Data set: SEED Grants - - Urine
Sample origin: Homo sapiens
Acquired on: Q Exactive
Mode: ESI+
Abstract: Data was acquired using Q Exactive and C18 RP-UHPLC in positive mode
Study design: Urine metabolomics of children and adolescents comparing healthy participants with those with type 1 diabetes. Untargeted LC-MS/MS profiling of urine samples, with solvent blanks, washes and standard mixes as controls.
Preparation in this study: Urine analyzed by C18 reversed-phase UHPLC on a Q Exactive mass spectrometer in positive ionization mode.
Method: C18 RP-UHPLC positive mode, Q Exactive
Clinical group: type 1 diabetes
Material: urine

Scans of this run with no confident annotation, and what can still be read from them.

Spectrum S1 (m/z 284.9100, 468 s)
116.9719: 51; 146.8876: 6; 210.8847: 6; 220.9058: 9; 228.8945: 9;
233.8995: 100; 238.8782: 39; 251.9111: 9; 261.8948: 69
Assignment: Likely inorganic or metal-containing ion.

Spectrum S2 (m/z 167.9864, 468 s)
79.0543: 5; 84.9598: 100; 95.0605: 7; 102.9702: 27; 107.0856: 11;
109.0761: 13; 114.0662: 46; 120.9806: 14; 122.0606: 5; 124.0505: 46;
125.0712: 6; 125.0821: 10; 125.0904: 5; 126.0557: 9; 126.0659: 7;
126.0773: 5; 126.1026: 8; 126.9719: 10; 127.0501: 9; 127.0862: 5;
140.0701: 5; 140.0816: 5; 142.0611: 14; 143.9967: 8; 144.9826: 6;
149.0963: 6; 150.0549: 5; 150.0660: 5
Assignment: Likely inorganic or metal-containing ion. A better scan would help confirm this.

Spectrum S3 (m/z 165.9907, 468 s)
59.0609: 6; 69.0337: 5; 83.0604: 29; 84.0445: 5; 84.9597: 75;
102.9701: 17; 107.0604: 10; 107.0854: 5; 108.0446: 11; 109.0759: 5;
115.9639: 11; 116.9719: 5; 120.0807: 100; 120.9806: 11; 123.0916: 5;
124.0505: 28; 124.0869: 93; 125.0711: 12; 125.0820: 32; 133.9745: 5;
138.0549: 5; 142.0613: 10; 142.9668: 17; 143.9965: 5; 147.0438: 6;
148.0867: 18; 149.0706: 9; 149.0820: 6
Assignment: Not annotated.

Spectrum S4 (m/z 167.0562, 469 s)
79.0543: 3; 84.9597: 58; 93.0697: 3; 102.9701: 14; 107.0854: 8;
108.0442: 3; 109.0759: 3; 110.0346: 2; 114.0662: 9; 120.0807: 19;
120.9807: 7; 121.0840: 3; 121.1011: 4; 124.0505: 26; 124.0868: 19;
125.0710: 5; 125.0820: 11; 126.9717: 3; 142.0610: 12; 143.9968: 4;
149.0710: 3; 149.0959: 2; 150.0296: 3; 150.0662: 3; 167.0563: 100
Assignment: C6H7N4O2+; most likely C6H6N4O2 as [M+H]+. No structure assigned.

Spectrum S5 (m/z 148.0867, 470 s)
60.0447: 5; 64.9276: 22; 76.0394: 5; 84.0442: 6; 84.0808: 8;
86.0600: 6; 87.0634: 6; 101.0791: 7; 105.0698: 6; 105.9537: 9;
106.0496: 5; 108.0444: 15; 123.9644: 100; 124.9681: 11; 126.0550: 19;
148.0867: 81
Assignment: Tentative composition C8H10N3+. Another ion of the same compound would help confirm this. Some main peaks are unassigned, so the spectrum may be mixed.

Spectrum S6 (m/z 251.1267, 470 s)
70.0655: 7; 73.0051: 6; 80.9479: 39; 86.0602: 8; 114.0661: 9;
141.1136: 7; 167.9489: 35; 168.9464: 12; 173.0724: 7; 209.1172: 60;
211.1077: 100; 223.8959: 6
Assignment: Neutral losses: C2H2O to 209.1172. Fragments with one fitting formula: 141.1136 C6H13N4+, 114.0661 C4H8N3O+, 86.0602 C4H8NO+, 70.0655 C4H8N+.

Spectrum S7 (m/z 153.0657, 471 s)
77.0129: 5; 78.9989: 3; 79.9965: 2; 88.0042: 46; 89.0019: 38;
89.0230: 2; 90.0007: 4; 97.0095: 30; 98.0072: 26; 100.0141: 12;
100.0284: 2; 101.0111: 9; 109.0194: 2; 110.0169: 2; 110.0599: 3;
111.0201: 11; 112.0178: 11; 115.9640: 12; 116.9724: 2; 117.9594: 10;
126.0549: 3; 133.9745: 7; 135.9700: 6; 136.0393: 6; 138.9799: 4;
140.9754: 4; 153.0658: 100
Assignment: Tentative composition C7H9N2O2+.

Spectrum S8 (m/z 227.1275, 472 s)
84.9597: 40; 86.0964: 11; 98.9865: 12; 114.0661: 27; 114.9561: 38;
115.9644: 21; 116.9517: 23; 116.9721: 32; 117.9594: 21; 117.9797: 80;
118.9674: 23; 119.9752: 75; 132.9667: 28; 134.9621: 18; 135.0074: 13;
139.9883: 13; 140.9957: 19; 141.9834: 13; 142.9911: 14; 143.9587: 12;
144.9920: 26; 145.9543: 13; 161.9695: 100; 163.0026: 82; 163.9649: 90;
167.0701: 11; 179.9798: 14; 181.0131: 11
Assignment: Fragments with one fitting formula: 86.0964 C5H12N+.

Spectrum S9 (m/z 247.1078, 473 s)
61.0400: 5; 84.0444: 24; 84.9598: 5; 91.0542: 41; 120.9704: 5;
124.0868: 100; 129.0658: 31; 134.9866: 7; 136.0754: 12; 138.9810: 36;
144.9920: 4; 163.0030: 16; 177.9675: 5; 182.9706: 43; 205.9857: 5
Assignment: Ion formula C13H15N2O3+; adduct and structure open.

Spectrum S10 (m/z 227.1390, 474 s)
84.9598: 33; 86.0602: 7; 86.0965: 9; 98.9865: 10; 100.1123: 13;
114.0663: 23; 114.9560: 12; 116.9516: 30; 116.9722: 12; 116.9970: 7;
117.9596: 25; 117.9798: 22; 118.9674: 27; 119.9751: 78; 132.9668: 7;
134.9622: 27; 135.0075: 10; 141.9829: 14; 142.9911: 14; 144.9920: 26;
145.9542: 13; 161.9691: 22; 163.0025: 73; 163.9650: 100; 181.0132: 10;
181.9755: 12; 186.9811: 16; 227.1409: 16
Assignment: Tentative composition C11H19N2O3+. This spectrum alone may not be enough to confirm it. Some main peaks are unassigned, so the spectrum may be mixed.

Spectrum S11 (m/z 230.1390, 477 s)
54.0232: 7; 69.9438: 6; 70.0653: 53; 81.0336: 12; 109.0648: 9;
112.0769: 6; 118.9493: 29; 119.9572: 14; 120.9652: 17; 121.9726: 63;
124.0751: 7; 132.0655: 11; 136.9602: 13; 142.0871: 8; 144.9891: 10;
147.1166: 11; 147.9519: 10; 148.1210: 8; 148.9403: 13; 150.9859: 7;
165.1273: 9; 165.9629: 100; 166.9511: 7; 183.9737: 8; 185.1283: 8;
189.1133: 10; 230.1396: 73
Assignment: Fragments with one fitting formula: 165.1273 C11H17O+, 132.0655 C5H10NO3+, 109.0648 C7H9O+, 81.0336 C5H5O+, 70.0653 C4H8N+.

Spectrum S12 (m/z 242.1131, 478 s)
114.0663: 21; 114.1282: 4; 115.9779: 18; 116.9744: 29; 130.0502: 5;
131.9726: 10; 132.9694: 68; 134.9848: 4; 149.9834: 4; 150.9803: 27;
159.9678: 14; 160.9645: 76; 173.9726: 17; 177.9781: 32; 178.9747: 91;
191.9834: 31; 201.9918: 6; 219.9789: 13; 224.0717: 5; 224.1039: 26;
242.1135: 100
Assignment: Likely inorganic or metal-containing ion.

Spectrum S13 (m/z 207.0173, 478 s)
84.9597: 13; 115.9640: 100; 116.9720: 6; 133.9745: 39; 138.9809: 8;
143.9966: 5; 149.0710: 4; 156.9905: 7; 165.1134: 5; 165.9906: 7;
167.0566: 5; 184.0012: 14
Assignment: Likely inorganic or metal-containing ion.

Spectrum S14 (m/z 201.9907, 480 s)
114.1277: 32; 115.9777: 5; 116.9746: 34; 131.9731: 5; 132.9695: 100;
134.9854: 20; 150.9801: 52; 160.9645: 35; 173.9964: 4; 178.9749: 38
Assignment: Likely inorganic or metal-containing ion.

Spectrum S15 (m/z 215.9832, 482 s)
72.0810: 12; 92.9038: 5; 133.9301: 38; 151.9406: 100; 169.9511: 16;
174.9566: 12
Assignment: Likely inorganic or metal-containing ion.
